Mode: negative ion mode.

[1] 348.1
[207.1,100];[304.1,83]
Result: Best ion formula, uncertain: C16H18N3O4S-. This scan alone may not settle the call. tR 43.7 min. Collision energy 35.

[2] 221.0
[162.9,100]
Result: Best ion formula, uncertain: C8H5Cl2O3-. What was isolated is the M+2 isotope of that ion. tR 43.7 min. Collision energy 35.

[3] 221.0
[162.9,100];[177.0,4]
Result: The ion is C8H5Cl2O3-. What was isolated is the M+2 isotope of that ion. tR 43.7 min. Collision energy 35.

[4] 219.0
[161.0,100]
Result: The ion is C8H5Cl2O3-. tR 43.7 min. Collision energy 35.

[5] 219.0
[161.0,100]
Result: Best ion formula, uncertain: C8H5Cl2O3-. tR 43.7 min. Collision energy 35.

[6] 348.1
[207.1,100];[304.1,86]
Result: [M-H]- of C16H19N3O4S; a weak lead is Ampicillin, CC1(C)SC2C(NC(=O)C(N)c3ccccc3)C(=O)N2C1C(=O)O or something close to it. Confidence 0.60. tR 43.7 min. Collision energy 35.
Ranked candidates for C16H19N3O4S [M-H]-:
- Ampicillin, CC1(C)SC2C(NC(=O)C(N)c3ccccc3)C(=O)N2C1C(=O)O (60%)
- CC1(C)SC2CN(NC(=O)Cc3ccccc3)C(=O)N2C1C(=O)O (7%)
- Penicillin T, CC1(C)SC2C(NC(=O)Cc3ccc(N)cc3)C(=O)N2C1C(=O)O (7%)
- cephradine, CC1=C(C(=O)O)N2C(=O)C(NC(=O)C(N)C3=CCC=CC3)C2SC1 (5%)
- not listed (21%)

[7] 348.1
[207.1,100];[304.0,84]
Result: Best ion formula, uncertain: C16H18N3O4S-. This scan alone may not settle the call. tR 43.7 min. Collision energy 35.

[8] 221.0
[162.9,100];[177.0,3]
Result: The ion is C8H5Cl2O3-. What was isolated is the M+2 isotope of that ion. tR 43.7 min. Collision energy 35.

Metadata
Listed for the study as a whole: Jatropha curcas, blank sample
Instrument: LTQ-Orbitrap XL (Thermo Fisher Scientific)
This injection: isolate: KDRI2022_SE15_JC0002; organism: Jatropha curcas; dev stage: stage 2; tissue: fruit
Study: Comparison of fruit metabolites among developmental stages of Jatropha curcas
